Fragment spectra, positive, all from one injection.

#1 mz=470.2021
strong (>30%): 227.108 [C15H15O2+] 255.102 [C16H15O3+] 269.118 283.097 287.128 [C17H19O4+] 297.113 315.123 329.139 [C19H21O5+] 343.118 [C19H19O6+] 357.133 [C20H21O6+] 361.128 [C19H21O7+] 375.144 [C20H23O7+ (loss of C2H9NO3)] 393.156 [C20H25O8+ (loss of C2H7NO2)] 403.135 407.172 [C21H27O8+ (loss of CH5NO2)] 421.148 435.159 453.174
ID: Ion C22H32NO10+, likely [M+NH4]+ of C22H28O10; structure open. Confidence 0.96. It comes off at 6.5 min.

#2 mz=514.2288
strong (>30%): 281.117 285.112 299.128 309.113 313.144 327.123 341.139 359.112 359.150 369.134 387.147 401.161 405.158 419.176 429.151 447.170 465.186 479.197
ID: Best ion formula, uncertain: C24H36NO11+. It comes off at 6.8 min.

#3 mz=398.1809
strong (>30%): 215.107 [C14H15O2+] 243.102 257.118 [C16H17O3+] 261.113 [C15H17O4+] 275.128 [C16H19O4+] 285.113 [C17H17O4+] 289.108 [C16H17O5+] 303.123 [C17H19O5+ (loss of C2H9NO3)] 317.139 [C18H21O5+ (loss of CH7NO3)] 317.175 321.134 [C17H21O6+ (loss of C2H7NO2)] 331.118 [C18H19O6+ (loss of CH9NO2)] 335.149 [C18H23O6+ (loss of CH5NO2)] 345.171 349.129 [C18H21O7+ (loss of CH7NO)] 363.144 363.182 381.154 [C19H25O8+ (loss of NH3)]
ID: Ion C19H28NO8+, likely [M+NH4]+ of C19H24O8; structure open. Confidence 0.99. It comes off at 6.5 min.

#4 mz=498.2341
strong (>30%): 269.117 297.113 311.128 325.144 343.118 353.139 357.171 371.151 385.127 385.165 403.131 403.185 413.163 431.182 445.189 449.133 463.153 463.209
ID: Best ion formula, uncertain: C24H36NO10+. Much of the strong signal is not assigned to this ion. It comes off at 6.5 min.

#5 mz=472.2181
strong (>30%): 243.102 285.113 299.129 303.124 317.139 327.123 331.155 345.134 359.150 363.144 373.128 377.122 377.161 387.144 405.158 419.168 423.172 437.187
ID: Ion C22H34NO10+, likely [M+NH4]+ of C22H30O10; structure open. It comes off at 6.4 min.

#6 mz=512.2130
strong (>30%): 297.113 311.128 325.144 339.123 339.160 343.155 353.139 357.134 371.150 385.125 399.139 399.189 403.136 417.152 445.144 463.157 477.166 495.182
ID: Best ion formula, uncertain: C24H34NO11+. This scan alone may not settle the call. It comes off at 6.6 min.

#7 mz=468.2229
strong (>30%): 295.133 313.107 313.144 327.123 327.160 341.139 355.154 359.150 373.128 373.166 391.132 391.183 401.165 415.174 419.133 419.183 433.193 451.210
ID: Ion formula C23H34NO9+; adduct and structure open. This scan alone may not settle the call. It comes off at 6.8 min.

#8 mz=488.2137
strong (>30%): 255.103 [C16H15O3+] 259.097 [C15H15O4+] 273.113 283.097 301.107 315.123 319.118 329.102 333.134 343.118 [C19H19O6+] 361.128 [C19H21O7+] 375.144 [C20H23O7+] 379.139 [C19H23O8+] 389.119 393.155 [C20H25O8+ (loss of C2H9NO3)] 421.147 439.160 [C21H27O10+ (loss of CH7NO)] 453.174
ID: Ion C22H34NO11+, likely [M+NH4]+ of C22H30O11; structure open. Confidence 0.76. It comes off at 6.7 min.

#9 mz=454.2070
strong (>30%): 253.123 271.134 [C17H19O3+] 281.118 299.129 313.144 [C19H21O4+] 327.123 [C19H19O5+] 331.155 [C19H23O5+] 341.139 [C20H21O5+] 345.134 [C19H21O6+] 359.150 [C20H23O6+ (loss of C2H9NO3)] 373.166 [C21H25O6+ (loss of CH7NO3)] 377.162 [C20H25O7+ (loss of C2H7NO2)] 387.143 391.178 401.155 405.158 419.168 437.181 [C22H29O9+ (loss of NH3)]
ID: Ion C22H32NO9+, likely [M+NH4]+ of C22H28O9; structure open. Confidence 0.98. It comes off at 6.6 min.

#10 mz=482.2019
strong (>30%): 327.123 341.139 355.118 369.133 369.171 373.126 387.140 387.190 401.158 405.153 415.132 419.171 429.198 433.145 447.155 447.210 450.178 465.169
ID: Ion formula C23H32NO10+; adduct and structure open. It comes off at 6.5 min.

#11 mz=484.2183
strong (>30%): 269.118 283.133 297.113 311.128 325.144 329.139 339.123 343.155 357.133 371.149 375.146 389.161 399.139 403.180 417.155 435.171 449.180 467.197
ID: Ion C23H34NO10+, likely [M+NH4]+ of C23H30O10; structure open. It comes off at 6.7 min.

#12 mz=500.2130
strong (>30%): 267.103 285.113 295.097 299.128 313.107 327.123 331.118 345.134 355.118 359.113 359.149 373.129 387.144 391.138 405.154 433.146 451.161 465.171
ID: Ion C23H34NO11+, likely [M+NH4]+ of C23H30O11; structure open. It comes off at 6.5 min.

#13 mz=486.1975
strong (>30%): 243.102 [C15H15O3+] 285.113 313.107 313.144 [C19H21O4+] 331.118 341.139 [C20H21O5+] 345.134 [C19H21O6+] 359.112 [C19H19O7+] 359.150 [C20H23O6+] 373.128 373.166 [C21H25O6+] 377.122 391.139 [C20H23O8+ (loss of C2H9NO3)] 409.148 419.124 419.174 437.138 451.146
ID: Best ion formula, uncertain: C22H32NO11+. Confidence 0.76. It comes off at 6.5 min.

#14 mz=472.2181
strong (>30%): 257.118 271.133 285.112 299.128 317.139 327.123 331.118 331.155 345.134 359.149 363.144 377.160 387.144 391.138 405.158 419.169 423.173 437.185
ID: Ion C22H34NO10+, likely [M+NH4]+ of C22H30O10; structure open. It comes off at 6.6 min.

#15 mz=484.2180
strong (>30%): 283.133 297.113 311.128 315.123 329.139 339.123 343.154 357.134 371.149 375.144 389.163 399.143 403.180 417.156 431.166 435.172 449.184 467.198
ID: Ion C23H34NO10+, likely [M+NH4]+ of C23H30O10; structure open. It comes off at 6.5 min.

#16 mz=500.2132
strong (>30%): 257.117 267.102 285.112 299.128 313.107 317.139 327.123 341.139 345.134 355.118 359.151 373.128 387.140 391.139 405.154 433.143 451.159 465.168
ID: Ion formula C23H34NO11+; adduct and structure open. It comes off at 6.7 min.

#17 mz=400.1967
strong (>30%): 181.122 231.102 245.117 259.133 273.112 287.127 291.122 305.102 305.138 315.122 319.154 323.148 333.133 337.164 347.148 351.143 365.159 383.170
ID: Ion C19H30NO8+, likely [M+NH4]+ of C19H26O8; structure open. It comes off at 6.5 min.

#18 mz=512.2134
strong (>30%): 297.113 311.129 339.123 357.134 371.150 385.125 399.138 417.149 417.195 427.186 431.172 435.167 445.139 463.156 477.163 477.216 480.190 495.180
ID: Best ion formula, uncertain: C24H34NO11+. This scan alone may not settle the call. It comes off at 6.7 min.

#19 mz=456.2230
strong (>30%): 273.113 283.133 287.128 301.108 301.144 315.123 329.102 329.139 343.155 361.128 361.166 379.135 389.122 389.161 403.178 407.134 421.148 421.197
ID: Ion C22H34NO9+, likely [M+NH4]+ of C22H30O9; structure open. Much of the strong signal is not assigned to this ion. It comes off at 6.5 min.

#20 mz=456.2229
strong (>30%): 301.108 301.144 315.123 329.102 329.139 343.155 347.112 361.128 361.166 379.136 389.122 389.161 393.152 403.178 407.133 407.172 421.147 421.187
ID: Ion C22H34NO9+, likely [M+NH4]+ of C22H30O9; structure open. It comes off at 6.6 min.

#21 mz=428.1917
strong (>30%): 227.107 [C15H15O2+] 273.113 287.128 [C17H19O4+] 291.123 [C16H19O5+] 301.107 [C17H17O5+] 305.139 [C17H21O5+] 315.123 [C18H19O5+] 315.159 [C19H23O4+] 319.118 [C17H19O6+] 333.133 [C18H21O6+ (loss of C2H9NO3)] 351.144 [C18H23O7+ (loss of C2H7NO2)] 361.128 [C19H21O7+ (loss of CH9NO2)] 361.166 365.160 [C19H25O7+ (loss of CH5NO2)] 379.139 393.154 393.193 411.162
ID: Ion C20H30NO9+, likely [M+NH4]+ of C20H26O9; structure open. Confidence 0.99. It comes off at 6.8 min.

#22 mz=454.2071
strong (>30%): 253.123 281.118 299.128 313.144 [C19H21O4+] 327.123 [C19H19O5+] 341.139 [C20H21O5+] 344.222 345.134 [C19H21O6+] 359.150 [C20H23O6+ (loss of C2H9NO3)] 373.165 [C21H25O6+ (loss of CH7NO3)] 377.162 [C20H25O7+ (loss of C2H7NO2)] 387.144 [C21H23O7+ (loss of CH9NO2)] 391.177 [C21H27O7+ (loss of CH5NO2)] 401.153 405.158 418.261 419.168 437.183 [C22H29O9+ (loss of NH3)]
ID: Ion formula C22H32NO9+; adduct and structure open. Confidence 1.00. It comes off at 6.8 min.

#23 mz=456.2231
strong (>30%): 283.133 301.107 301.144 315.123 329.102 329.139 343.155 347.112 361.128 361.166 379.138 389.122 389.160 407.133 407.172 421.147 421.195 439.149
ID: Ion C22H34NO9+, likely [M+NH4]+ of C22H30O9; structure open. Much of the strong signal is not assigned to this ion. It comes off at 6.7 min.

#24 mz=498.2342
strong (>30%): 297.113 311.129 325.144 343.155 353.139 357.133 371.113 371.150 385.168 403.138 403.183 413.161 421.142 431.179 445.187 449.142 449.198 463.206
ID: Ion formula C24H36NO10+; adduct and structure open. This scan alone may not settle the call. It comes off at 6.7 min.

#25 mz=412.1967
strong (>30%): 257.117 271.133 [C17H19O3+] 285.112 [C17H17O4+] 289.144 [C17H21O4+] 299.128 [C18H19O4+] 303.123 [C17H19O5+] 317.139 [C18H21O5+ (loss of C2H9NO3)] 331.154 [C19H23O5+ (loss of CH7NO3)] 335.149 [C18H23O6+ (loss of C2H7NO2)] 345.134 [C19H21O6+ (loss of CH9NO2)] 349.165 [C19H25O6+ (loss of CH5NO2)] 359.149 [C20H23O6+ (loss of 2 H2O + NH3)] 363.144 [C19H23O7+ (loss of CH7NO)] 377.159 395.170 [C20H27O8+ (loss of NH3)]
medium (5-30%): 229.122 [C15H17O2+] 243.138 275.128 [C16H19O4+]
ID: Ion C20H30NO8+, likely [M+NH4]+ of C20H26O8; structure open. Confidence 0.97. It comes off at 6.5 min.

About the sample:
Source given for the study: environmental samples
MS platform: Q Exactive
Preparation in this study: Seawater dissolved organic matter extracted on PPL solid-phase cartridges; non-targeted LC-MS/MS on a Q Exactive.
Extract: PPL solid-phase extraction
Material: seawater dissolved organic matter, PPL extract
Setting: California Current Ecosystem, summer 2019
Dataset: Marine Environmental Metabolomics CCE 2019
